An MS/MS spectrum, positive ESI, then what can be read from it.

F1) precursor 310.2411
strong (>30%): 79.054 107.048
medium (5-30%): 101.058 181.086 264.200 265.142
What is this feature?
Best ion formula, uncertain: C18H32NO3+. RT 9.9 min.

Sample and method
Acquired on: 6560 Q-TOF LC/MS
Study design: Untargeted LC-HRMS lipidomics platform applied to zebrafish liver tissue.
Run type: pooled QC
Study: Lipidomics of zebrafish liver tissues
Accession: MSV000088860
